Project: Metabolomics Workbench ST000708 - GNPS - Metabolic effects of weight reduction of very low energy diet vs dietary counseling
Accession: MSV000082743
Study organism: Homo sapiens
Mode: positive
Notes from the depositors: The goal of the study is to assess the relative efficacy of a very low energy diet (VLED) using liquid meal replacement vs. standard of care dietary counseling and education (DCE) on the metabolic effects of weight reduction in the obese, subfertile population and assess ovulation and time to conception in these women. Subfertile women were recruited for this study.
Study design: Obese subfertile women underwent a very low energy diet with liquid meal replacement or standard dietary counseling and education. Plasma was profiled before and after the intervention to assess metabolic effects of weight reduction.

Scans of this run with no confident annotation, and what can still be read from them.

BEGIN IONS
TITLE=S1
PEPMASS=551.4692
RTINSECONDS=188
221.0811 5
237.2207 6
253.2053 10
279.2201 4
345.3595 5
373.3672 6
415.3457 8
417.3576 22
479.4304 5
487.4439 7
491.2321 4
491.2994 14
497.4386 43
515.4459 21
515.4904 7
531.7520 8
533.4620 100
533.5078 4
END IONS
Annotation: Ion formula probably C34H63O5+. This scan alone may not settle the call.

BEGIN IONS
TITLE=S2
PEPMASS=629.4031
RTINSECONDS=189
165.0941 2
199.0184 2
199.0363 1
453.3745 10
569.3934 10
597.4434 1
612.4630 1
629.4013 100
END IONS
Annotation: Ion formula probably C35H58NaO8+.

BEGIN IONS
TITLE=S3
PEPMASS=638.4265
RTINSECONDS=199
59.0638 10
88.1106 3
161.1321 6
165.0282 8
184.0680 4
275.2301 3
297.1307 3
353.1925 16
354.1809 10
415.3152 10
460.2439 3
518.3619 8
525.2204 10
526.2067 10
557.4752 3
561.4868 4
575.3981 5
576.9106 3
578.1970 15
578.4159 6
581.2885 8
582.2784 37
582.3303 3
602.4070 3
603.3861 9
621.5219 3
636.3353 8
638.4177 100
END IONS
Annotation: Precursor loses H2O + NH3 to 603.3861. Small ions: 161.1321 C12H17+. Formula: undetermined. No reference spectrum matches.

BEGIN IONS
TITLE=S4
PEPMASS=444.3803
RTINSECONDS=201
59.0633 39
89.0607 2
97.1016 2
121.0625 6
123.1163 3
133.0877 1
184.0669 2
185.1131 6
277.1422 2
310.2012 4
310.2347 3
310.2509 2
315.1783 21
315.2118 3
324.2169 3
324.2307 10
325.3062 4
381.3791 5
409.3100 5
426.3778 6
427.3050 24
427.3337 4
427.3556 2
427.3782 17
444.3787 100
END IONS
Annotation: Small ions: 123.1163 C9H15+, 89.0607 C4H9O2+. Formula: undetermined. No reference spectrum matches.

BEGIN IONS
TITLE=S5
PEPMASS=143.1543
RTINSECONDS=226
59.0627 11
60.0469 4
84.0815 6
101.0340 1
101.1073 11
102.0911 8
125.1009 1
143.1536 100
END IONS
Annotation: Likely formula C8H18N2 ([M+H]+, ion C8H19N2+).

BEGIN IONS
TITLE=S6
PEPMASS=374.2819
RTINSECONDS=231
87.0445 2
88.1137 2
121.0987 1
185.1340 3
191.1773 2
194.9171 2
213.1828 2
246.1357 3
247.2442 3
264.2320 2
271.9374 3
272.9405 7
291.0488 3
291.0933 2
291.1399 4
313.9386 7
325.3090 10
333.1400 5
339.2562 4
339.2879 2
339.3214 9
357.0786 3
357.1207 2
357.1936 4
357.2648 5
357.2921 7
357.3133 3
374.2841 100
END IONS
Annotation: Ion formula probably C22H41KNO+. This ion alone may not settle the call.

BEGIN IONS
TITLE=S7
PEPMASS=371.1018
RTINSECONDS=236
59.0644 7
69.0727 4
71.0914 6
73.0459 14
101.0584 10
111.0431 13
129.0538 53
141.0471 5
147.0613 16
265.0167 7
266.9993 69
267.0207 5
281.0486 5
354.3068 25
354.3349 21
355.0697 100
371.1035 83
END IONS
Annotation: Likely siloxane background ion. (p = 0.95)

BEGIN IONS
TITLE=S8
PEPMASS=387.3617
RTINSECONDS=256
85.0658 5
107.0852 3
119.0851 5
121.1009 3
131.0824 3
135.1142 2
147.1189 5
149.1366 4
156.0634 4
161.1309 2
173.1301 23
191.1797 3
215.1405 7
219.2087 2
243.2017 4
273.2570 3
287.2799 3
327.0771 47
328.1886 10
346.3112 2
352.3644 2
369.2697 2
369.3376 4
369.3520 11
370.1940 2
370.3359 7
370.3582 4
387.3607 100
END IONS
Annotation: Ion formula probably C27H47O+.

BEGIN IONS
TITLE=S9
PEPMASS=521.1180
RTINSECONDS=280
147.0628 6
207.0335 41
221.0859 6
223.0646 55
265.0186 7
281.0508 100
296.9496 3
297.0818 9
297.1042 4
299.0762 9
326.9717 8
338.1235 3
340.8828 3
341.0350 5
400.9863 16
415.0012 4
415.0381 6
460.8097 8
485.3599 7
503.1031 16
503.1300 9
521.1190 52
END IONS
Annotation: Likely siloxane background ion. (p = 0.95)

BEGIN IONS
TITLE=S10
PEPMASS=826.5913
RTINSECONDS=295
184.0722 18 C5H15NO4P+
549.4910 3
808.5797 100 C46H83NO8P+ loss of H2O
826.5898 94 C46H85NO9P+ precursor
END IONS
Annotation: Likely formula C46H84NO9P ([M+H]+, ion C46H85NO9P+). (p = 0.75)

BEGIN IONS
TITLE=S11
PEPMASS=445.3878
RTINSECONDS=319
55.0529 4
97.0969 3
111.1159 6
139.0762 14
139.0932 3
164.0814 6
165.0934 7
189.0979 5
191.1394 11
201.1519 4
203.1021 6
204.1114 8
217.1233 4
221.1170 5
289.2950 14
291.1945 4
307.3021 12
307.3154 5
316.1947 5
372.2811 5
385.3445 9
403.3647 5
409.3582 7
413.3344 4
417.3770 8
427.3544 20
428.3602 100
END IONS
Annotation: Precursor loses NH3 to 428.3602. Candidate ion formulas, none certain: C27H49N4O+ (41% of fragment height); C25H50N4NaO+ (62% of fragment height). The first would be C27H48N4O as [M+H]+. Assuming C27H49N4O+: main product ions: 428.3602 C27H46N3O+, 289.2950 C15H37N4O+, 164.0814 C8H10N3O+, 111.1159 C8H15+. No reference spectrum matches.

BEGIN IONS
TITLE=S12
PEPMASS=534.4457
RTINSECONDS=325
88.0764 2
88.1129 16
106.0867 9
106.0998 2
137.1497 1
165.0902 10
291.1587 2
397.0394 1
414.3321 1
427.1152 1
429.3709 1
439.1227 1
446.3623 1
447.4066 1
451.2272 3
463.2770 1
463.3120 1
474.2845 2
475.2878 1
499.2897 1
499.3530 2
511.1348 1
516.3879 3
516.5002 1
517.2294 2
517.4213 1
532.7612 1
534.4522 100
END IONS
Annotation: Small ions: 106.0867 C4H12NO2+, 88.1129 C5H14N+, 88.0764 C4H10NO+. Formula: undetermined. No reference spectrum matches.

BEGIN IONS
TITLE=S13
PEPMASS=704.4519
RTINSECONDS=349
86.0975 3
124.9999 8 C2H6O4P+
184.0732 100 C5H15NO4P+
185.0754 45
686.5681 15
702.3317 9
END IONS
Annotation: Likely formula C36H66NO10P ([M+H]+, ion C36H67NO10P+). Likely class: Glycerophospholipids. (p = 0.82)

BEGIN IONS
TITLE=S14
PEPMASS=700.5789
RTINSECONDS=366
264.2690 36 C18H34N+
282.2798 5 C18H36NO+
502.5002 9 C34H64NO+
504.5133 4
520.5065 42 C34H66NO2+
538.5129 3
682.5623 100 C40H76NO7+ loss of H2O
683.4732 11
700.5708 54 C40H78NO8+ precursor
END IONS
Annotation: A weak lead: HexCer 34:1;O2, C40H77NO8, [M+H]+. (p = 0.54)

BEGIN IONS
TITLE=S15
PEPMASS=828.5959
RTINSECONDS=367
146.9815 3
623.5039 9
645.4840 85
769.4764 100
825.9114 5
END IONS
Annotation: Ion formula probably C45H84N2O9P+. What was isolated is the M+1 isotope of that ion.

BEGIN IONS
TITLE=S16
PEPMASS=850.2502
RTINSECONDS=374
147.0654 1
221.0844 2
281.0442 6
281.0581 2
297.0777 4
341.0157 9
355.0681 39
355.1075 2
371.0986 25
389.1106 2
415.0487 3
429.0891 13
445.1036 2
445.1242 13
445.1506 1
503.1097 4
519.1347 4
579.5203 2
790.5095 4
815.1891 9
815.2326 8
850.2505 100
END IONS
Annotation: Likely siloxane background ion. This scan alone may not settle the call. (p = 0.93)

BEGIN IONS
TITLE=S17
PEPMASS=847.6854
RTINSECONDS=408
184.0730 12 C5H15NO4P+
760.5859 100 C42H83NO8P+ loss of C5H13N
847.6920 7 C47H96N2O8P+ precursor
END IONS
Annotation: Likely the lipid PC 39:1 (C47H92NO8P, [M+NH4]+). This scan alone may not settle the call. (p = 0.77)

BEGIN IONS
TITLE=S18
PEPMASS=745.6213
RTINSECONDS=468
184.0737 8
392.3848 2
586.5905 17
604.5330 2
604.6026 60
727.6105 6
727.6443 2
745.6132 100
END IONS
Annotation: Precursor loses H2O to 727.6105, C2H8NO4P to 604.6026. Formula: undetermined. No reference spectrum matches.

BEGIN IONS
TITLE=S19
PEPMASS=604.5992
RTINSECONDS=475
236.2357 16 C16H30N+
236.2509 2
250.2514 1 C17H32N+
254.2416 3
264.2715 21
282.2765 5
313.2733 1
339.3122 2
586.5661 2 C40H74O2+•
586.5955 12 C40H76NO+ loss of H2O
604.6006 100 C40H78NO2+ precursor
END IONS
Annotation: Composition C40H78NO2+; not identified further. Likely class: Sphingolipids. (p = 0.99)
